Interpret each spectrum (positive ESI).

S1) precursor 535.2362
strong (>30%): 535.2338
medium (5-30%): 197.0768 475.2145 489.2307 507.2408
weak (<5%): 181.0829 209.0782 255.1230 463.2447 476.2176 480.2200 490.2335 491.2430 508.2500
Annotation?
Neutral losses: CO to 507.2408, CH2O2 to 489.2307, C2H4O2 to 475.2145. Observed at 486 s.

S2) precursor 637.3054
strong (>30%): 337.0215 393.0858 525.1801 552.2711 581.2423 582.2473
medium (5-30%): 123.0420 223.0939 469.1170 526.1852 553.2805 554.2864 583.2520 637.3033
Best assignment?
Neutral losses: C4H8 to 581.2423. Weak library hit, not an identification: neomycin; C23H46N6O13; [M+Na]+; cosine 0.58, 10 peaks. Observed at 489 s.

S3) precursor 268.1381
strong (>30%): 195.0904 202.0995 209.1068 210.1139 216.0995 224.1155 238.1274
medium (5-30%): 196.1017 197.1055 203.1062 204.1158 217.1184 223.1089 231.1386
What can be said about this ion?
Neutral losses: CH2O to 238.1274. Observed at 493 s.

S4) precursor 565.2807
strong (>30%): 565.2806 [C34H37N4O4+ precursor]
medium (5-30%): 123.0428 181.0831 197.0790 209.0773 237.1090 267.1177 282.2792 310.3111 489.2657 [C32H33N4O+] 534.2654 563.3099
weak (<5%): 323.1467 551.2713
Identity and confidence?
Best ion formula, uncertain: C34H37N4O4+. A better scan would help confirm this. Observed at 502 s.
Chance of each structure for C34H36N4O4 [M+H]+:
CCCCc1nc(C)n(-c2ccc3c(c2)C(O)CC3)c(=O)c1Cc1ccc(-c2ccccc2C(=NOC)NC=O)cc1: 22%
C=Cc1c2[nH]c(c1C)C=C1NC(=C3c4[nH]c(c(C)c4C(=O)C3C(=O)OC)C=c3[nH]c(c(C=O)c3CC)=C2)C(CC)C1C: 6%
other: 72%

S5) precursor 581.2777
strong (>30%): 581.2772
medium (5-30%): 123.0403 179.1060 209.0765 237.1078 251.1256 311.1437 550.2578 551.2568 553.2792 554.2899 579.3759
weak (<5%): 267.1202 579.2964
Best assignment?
Not annotated. Observed at 504 s.

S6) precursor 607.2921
strong (>30%): 607.2911 [C36H39N4O5+ precursor]
medium (5-30%): 123.0417 547.2709 [C34H35N4O3+] 548.2720
weak (<5%): 137.0578 195.0999 197.0772 255.1204 355.0688 [C21H11N2O4+] 460.2289 [C32H30NO2+] 461.2350 [C30H29N4O+] 549.2783 575.2635 [C35H35N4O4+] 605.4338
Which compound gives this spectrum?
Best ion formula, uncertain: C36H39N4O5+. Observed at 530 s.

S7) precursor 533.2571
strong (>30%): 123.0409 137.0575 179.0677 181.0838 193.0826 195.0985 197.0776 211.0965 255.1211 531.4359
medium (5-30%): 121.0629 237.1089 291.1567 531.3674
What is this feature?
Ranked ion formulas (unconfirmed): C23H42NaO12+ (87% of fragment height). Observed at 531 s.

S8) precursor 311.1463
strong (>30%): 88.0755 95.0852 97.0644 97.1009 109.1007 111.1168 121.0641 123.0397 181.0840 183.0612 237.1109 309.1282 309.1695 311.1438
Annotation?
By mass alone: 111.1168 C8H15+, 97.1009 C7H13+, 95.0852 C7H11+, 88.0755 C4H10NO+. Observed at 550 s.

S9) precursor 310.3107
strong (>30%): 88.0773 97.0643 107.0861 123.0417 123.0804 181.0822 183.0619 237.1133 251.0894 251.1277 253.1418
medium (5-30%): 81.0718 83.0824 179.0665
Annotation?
Best ion formula, uncertain: C20H40NO+. A better scan would help confirm this. Much of the strong signal is not assigned to this ion. Observed at 555 s.

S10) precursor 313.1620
strong (>30%): 116.1080 123.0411 179.0673 181.0833 183.0616
medium (5-30%): 102.0941 121.0976 123.0833 138.0633 163.0748 [C10H11O2+] 182.0851 195.0995 223.0949 237.1098
Identity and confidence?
Likely formula C14H26O6 ([M+Na]+, ion C14H26NaO6+). A better scan would help confirm this. Observed at 558 s.

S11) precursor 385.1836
strong (>30%): 121.0630 123.0407 183.0624 255.1193
medium (5-30%): 137.0566 165.0506 179.0696 179.1048 [C9H16NaO2+] 181.0834 193.0812 197.0778 221.1163 [C11H18NaO3+] 225.0739 [C9H14NaO5+] 237.1108
Best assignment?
Best ion formula, uncertain: C17H30NaO8+. Observed at 565 s.

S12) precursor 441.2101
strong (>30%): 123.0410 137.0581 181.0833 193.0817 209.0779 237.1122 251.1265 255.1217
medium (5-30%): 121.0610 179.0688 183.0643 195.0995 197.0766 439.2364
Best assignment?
Best ion formula, uncertain: C20H34NaO9+. A better scan would help confirm this. Observed at 570 s.

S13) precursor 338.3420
strong (>30%): 83.0855 [C6H11+] 95.0854 [C7H11+] 97.1016 [C7H13+] 100.0756 [C5H10NO+] 107.0845 [C8H11+] 109.1002 [C8H13+] 111.0800 [C7H11O+] 114.0910 [C6H12NO+] 121.1001 [C9H13+] 125.0958 [C8H13O+] 128.1065 [C7H14NO+] 135.1160 [C10H15+] 149.1334 [C11H17+] 338.3430 [C22H44NO+ precursor]
Identity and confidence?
Likely formula C22H43NO ([M+H]+, ion C22H44NO+). Class: Fatty Acyls. Observed at 578 s.

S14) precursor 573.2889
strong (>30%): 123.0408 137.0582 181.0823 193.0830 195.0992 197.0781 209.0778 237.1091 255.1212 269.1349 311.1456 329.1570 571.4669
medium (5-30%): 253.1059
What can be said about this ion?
Ranked ion formulas (unconfirmed): C26H46NaO12+ (95% of fragment height). Observed at 585 s.

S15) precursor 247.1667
strong (>30%): 124.0869 [C6H10N3+]
medium (5-30%): 107.0607 [C6H7N2+] 148.0870 [C8H10N3+]
weak (<5%): 105.0657 125.0898 149.0925 165.1120
What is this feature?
Best ion formula, uncertain: C12H19N6+. Observed at 587 s.

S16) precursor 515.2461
strong (>30%): 123.0409 137.0569 181.0844 183.0626 195.0997 197.0778 237.1099 255.1208
medium (5-30%): 177.0866 179.0678 193.0858 209.0771 211.0948 [C9H16NaO4+] 251.1276
Which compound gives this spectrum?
Best ion formula, uncertain: C23H40NaO11+. A better scan would help confirm this. Observed at 589 s.

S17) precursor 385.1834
strong (>30%): 123.0415 181.0845 183.0624 197.0779 255.1198
medium (5-30%): 121.0613 137.0574 165.0515 [C7H10NaO3+] 179.0674 195.0986 223.0925 237.1103 295.1548 383.2032
What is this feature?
Best ion formula, uncertain: C17H30NaO8+. Observed at 599 s.

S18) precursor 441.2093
strong (>30%): 123.0414 137.0573 181.0835 183.0637 197.0784 209.0785 237.1100 251.1249 [C12H20NaO4+]
medium (5-30%): 121.0616 193.0818 223.0942 255.1199 295.1512 439.2307
Annotation?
Best ion formula, uncertain: C20H34NaO9+. A better scan would help confirm this. Observed at 601 s.

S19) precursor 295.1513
strong (>30%): 123.0411 179.0671 237.1088 293.1357 295.1520
medium (5-30%): 123.0790 [C6H12NaO+] 137.0954 [C9H13O+] 195.0982 221.1154 [C11H18NaO3+] 223.0960 235.0920 235.1299 238.1114 293.1676
What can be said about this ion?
Best ion formula, uncertain: C14H24NaO5+. Observed at 606 s.
Chance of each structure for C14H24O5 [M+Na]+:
1,2-bis[(4S)-2,2-dimethyl-1,3-dioxolan-4-yl]but-3-en-2-ol, C=CC(O)(CC1COC(C)(C)O1)C1COC(C)(C)O1: 16%
other: 84%

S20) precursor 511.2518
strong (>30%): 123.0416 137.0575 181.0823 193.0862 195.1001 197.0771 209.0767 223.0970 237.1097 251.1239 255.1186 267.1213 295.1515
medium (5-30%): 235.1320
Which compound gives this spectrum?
Best ion formula, uncertain: C22H35N6O8+. This spectrum alone may not be enough to confirm it. Observed at 608 s.
Chance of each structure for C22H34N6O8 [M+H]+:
CC(NC(=O)C1CCCN1C(=O)CNC(=O)C1CC(O)CN1C(=O)C1CCCN1C(=O)CN)C(=O)O: 39%
other: 61%

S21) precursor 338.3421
strong (>30%): 81.0695 [C6H9+] 83.0856 [C6H11+] 95.0854 [C7H11+] 97.1011 [C7H13+] 107.0850 [C8H11+] 109.1014 [C8H13+] 111.0808 [C7H11O+] 114.0916 [C6H12NO+] 121.1016 [C9H13+] 125.0956 [C8H13O+] 135.1164 [C10H15+] 149.1327 [C11H17+] 163.1477 [C12H19+] 338.3422 [C22H44NO+ precursor]
Annotation?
Likely formula C22H43NO ([M+H]+, ion C22H44NO+). Class: Fatty Acyls. Observed at 610 s.

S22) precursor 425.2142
strong (>30%): 121.0615 123.0419 179.0674 181.0834 195.0974 223.0930 237.1106 423.2348 425.2167 [C20H34NaO8+ precursor]
medium (5-30%): 193.0832 197.0792 209.0782 235.1313 293.1344 [C14H22NaO5+]
Best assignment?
Likely formula C20H34O8 ([M+Na]+, ion C20H34NaO8+). Observed at 611 s.

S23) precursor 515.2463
strong (>30%): 123.0414 137.0569 181.0829 197.0776 209.0781 237.1095 255.1219
medium (5-30%): 179.0672 183.0633 193.0836 195.1000 251.1280 [C14H19O4+] 267.1208 295.1503
Annotation?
Best ion formula, uncertain: C23H40NaO11+. A better scan would help confirm this. Observed at 619 s.

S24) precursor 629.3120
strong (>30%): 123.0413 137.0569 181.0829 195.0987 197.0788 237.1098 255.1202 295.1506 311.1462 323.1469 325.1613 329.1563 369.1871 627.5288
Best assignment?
Ranked ion formulas (unconfirmed): C29H50NaO13+ (95% of fragment height). Observed at 622 s.

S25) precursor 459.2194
strong (>30%): 123.0421 137.0573 181.0843 183.0639 197.0779 255.1209 269.1362 [C12H22NaO5+]
medium (5-30%): 121.0623 138.0654 209.0779 253.1401 [C12H22NaO4+] 329.1599 457.3577 459.2255 [C20H36NaO10+ precursor]
Annotation?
Best ion formula, uncertain: C20H36NaO10+. Another ion of the same compound would help confirm this. Observed at 624 s.

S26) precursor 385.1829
strong (>30%): 121.0617 123.0416 181.0835 183.0629 255.1204
medium (5-30%): 137.0576 163.0725 [C8H12NaO2+] 179.1042 [C9H16NaO2+] 195.0992 197.0787 223.0919 237.1098 256.1227 383.2021
What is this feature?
Best ion formula, uncertain: C17H30NaO8+. Observed at 629 s.

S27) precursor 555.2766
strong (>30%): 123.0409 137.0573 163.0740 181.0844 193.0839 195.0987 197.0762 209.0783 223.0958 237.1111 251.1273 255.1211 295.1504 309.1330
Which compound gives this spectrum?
Ranked ion formulas (unconfirmed): C26H44NaO11+ (94% of fragment height). Observed at 632 s.

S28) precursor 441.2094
strong (>30%): 121.0623 123.0413 137.0571 181.0830 193.0827 195.0993 197.0793 209.0784 223.0943 237.1104 237.1452 [C12H22NaO3+] 251.1251 [C12H20NaO4+] 255.1208 267.1208
Which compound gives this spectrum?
Likely formula C20H34O9 ([M+Na]+, ion C20H34NaO9+). A better scan would help confirm this. Observed at 633 s.

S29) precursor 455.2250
strong (>30%): 121.0625 123.0417 137.0567 181.0832 193.0848 195.1007 209.0780 223.0935 251.1254 [C12H20NaO4+] 267.1197 455.2252 [C21H36NaO9+ precursor]
medium (5-30%): 183.0624 197.0784 237.1094
Which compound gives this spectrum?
Likely formula C21H36O9 ([M+Na]+, ion C21H36NaO9+). A better scan would help confirm this. Observed at 634 s.

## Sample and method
Organism: Ceratotherium simum simum
MS platform: maXis
Preparation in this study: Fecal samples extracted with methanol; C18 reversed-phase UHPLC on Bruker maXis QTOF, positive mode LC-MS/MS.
Sample: extract: methanol; method: C18 UHPLC, Bruker maXis QTOF, positive mode; material: feces
Study: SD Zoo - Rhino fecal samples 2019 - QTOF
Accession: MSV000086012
